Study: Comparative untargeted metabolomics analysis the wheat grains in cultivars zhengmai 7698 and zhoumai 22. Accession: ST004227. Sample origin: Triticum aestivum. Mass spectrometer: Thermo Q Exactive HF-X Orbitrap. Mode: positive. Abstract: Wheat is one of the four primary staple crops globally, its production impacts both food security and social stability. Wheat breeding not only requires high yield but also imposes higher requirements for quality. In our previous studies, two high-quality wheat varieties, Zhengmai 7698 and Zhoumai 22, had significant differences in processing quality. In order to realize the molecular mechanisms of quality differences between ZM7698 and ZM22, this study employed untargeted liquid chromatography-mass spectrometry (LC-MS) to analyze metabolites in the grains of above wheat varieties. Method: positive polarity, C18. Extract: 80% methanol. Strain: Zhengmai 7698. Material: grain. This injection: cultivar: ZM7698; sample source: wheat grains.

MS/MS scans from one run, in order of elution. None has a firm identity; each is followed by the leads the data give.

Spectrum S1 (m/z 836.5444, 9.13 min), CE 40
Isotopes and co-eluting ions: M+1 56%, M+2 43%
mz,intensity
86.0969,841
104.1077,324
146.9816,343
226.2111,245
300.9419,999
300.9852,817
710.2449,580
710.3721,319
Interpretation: Fragments with one fitting formula: 104.1077 C5H14NO+, 86.0969 C5H12N+. Commonly read as 104.1077 (choline), 86.0969 (leucine or isoleucine immonium), though other structures fit. Formula: undetermined. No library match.

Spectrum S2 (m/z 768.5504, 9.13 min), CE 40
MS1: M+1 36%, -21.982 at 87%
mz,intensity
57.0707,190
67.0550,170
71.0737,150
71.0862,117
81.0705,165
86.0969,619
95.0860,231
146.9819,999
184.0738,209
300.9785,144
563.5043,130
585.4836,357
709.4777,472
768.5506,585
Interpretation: Mass differences fit C3H9N to 709.4777. C41H80NNaO8P+; most likely C41H80NO8P as [M+Na]+. No structure assigned. (p = 0.75)

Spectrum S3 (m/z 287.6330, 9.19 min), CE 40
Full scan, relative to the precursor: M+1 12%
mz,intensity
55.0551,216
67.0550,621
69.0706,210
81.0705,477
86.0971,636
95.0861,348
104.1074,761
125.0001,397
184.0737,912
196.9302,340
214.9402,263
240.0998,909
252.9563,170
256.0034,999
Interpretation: Fragments with one fitting formula: 86.0971 C5H12N+, 81.0705 C6H9+, 69.0706 C5H9+, 67.0550 C5H7+, 55.0551 C4H7+. Formula: undetermined. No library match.

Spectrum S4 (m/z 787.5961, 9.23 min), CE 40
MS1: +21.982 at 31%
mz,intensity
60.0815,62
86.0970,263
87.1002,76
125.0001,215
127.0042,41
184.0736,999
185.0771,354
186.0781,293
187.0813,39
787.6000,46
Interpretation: Fragments with one fitting formula: 86.0970 C5H12N+, 60.0815 C3H10N+. Formula: undetermined. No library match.

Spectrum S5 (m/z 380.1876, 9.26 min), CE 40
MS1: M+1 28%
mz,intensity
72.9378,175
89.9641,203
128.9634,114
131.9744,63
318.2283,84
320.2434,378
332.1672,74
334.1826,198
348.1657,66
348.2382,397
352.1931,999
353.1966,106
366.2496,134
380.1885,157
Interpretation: Reads as iron adduct ion (FeC17H32N4O2+). (p = 0.81)

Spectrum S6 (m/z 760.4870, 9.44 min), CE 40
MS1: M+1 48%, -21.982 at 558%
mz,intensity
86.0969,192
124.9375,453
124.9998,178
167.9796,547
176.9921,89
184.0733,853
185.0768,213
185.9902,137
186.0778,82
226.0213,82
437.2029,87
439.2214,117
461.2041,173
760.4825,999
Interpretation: Fragments with one fitting formula: 86.0969 C5H12N+. Formula: undetermined. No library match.

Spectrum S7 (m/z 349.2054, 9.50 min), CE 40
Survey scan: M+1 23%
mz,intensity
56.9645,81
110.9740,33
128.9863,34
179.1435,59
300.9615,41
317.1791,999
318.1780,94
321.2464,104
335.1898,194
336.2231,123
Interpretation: Mass differences fit CH4O to 317.1791. Ranked ion formulas (unconfirmed): C18H29N4OS+ 0.08. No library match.

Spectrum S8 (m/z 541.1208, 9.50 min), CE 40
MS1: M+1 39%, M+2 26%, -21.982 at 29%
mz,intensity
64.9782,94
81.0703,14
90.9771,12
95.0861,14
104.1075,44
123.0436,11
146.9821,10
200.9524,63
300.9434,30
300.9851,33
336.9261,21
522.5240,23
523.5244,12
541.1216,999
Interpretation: Fragments with one fitting formula: 104.1075 C5H14NO+, 95.0861 C7H11+, 81.0703 C6H9+. Commonly read as 104.1075 (choline), though other structures fit. Formula: undetermined. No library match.

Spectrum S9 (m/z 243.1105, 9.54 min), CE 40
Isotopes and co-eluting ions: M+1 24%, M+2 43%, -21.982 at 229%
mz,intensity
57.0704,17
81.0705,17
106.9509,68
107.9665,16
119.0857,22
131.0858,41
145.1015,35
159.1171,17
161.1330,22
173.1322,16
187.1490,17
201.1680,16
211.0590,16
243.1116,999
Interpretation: Fragments with one fitting formula: 145.1015 C11H13+, 131.0858 C10H11+, 119.0857 C9H11+, 81.0705 C6H9+, 57.0704 C4H9+. Formula: undetermined. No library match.

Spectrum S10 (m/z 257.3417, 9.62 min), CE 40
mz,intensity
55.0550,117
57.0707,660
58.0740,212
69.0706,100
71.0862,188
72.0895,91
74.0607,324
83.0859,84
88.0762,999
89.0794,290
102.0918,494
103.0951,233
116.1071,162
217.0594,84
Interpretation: Fragments with one fitting formula: 57.0707 C4H9+, 55.0550 C4H7+. Formula: undetermined. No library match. The spectrum may be mixed.

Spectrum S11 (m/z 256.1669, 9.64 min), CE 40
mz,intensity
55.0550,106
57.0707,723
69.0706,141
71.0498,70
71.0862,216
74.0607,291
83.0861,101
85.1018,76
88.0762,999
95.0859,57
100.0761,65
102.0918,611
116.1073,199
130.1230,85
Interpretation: Best ion formula, uncertain: C12H22N3O3+. The call may need more than this one scan. (p = 0.52)

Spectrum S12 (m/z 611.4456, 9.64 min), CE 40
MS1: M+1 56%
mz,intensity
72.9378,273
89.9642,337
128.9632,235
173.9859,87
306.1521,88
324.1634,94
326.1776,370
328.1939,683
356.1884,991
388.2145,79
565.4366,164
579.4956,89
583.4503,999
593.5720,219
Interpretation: Mass differences fit CO to 583.4503. Formula: undetermined. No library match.

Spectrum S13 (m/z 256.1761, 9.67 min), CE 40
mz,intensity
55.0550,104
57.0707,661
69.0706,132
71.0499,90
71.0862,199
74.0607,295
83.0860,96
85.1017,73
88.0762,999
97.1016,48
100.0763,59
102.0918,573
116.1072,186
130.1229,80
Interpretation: Best ion formula, uncertain: C10H26NO6+. (p = 0.89)

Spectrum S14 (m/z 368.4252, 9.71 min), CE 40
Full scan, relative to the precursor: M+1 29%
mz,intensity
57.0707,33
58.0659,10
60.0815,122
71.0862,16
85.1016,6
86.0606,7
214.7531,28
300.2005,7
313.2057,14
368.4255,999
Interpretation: Likely docosyl(trimethyl)azanium, CCCCCCCCCCCCCCCCCCCCCC[N+](C)(C)C or a close isomer (C25H54N, [M]+). Class: Organonitrogen compounds. (p = 0.76).
Possible structures for C25H54N [M]+ (probability): docosyl(trimethyl)azanium, CCCCCCCCCCCCCCCCCCCCCC[N+](C)(C)C, p=76%; not listed, p=24%

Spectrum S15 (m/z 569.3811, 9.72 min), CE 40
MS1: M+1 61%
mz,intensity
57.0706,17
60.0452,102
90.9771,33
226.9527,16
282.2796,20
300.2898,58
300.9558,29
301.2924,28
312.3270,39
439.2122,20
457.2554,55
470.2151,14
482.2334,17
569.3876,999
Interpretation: Fragments with one fitting formula: 60.0452 C2H6NO+, 57.0706 C4H9+. Formula: undetermined. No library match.
